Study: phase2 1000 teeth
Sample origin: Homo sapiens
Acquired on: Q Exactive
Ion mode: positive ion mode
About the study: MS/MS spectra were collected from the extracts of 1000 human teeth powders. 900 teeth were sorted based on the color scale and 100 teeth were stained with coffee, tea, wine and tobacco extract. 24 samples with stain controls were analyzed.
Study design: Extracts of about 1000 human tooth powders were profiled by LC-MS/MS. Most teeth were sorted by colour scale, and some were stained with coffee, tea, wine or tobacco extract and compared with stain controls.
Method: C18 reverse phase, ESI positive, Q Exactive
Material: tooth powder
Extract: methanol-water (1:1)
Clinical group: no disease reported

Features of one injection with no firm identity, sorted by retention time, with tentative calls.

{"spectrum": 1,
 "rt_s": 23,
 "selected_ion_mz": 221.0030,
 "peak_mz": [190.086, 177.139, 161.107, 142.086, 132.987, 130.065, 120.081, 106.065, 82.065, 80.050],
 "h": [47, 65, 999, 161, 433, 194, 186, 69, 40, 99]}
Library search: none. No confident formula.

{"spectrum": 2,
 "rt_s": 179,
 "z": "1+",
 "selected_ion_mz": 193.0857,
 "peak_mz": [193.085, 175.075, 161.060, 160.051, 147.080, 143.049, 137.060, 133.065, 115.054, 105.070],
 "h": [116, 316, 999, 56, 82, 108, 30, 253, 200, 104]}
Likely Dehydrozingerone, COc1cc(C=CC(C)=O)ccc1O (C11H12O3, [M+H]+). Class: Cinnamic acids and derivatives. Confidence 0.75.
Peak formulas, by exact mass: 105.070 C8H9+ (loss of C3H4O3); 115.054 C9H7+ (loss of C2H6O3); 133.065 C9H9O+ (loss of C2H4O2); 143.049 C10H7O+ (loss of CH6O2); 147.080 C10H11O+ (loss of CH2O2); 161.060 C10H9O2+ (loss of CH4O); 175.075 C11H11O2+ (loss of H2O); 193.085 precursor
Candidates for C11H12O3 [M+H]+, with the chance of each: Dehydrozingerone, COc1cc(C=CC(C)=O)ccc1O, p=0.75; 4-(3-hydroxy-4-methoxyphenyl)but-3-en-2-one, COc1ccc(C=CC(C)=O)cc1O, p=0.03; none of these, p=0.22

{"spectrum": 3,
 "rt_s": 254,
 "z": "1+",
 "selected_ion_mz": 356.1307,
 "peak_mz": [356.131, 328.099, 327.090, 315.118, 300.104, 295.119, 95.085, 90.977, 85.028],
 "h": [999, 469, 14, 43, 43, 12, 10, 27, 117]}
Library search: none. No confident formula. Losses from the precursor: C2H4 to 328.099. Low-mass fragments fit 85.028 C4H5O2+.

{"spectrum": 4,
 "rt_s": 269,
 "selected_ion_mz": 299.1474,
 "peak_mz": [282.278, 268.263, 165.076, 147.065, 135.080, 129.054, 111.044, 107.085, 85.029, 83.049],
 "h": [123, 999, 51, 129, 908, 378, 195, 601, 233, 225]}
Likely formula C15H22O6 ([M+H]+, ion C15H23O6+). Confidence 0.94.
Peak formulas, by exact mass: 83.049 C5H7O+; 85.029 C4H5O2+; 107.085 C8H11+; 111.044 C6H7O2+; 129.054 C6H9O3+; 135.080 C9H11O+; 147.065 C6H11O4+; 165.076 C6H13O5+
Candidates for C15H22O6 [M+H]+, with the chance of each: Cc1ccc(C2OCC(O)C(C(O)C(O)CO)O2)cc1C, p=0.11; Cc1ccc(C2OC(CO)C(O)C(C(O)CO)O2)cc1C, p=0.08; Cc1ccc(C2OCC(O)C(C(O)C(O)CO)O2)c(C)c1, p=0.06; none of these, p=0.75

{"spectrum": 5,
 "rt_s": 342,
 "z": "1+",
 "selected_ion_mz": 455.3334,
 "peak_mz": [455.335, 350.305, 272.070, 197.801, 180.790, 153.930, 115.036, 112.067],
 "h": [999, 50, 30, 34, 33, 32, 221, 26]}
Ion formula probably C24H48NaO6+. Confidence 0.68.
Peak formulas, by exact mass: 115.036 C3H8NaO3+; 455.335 precursor
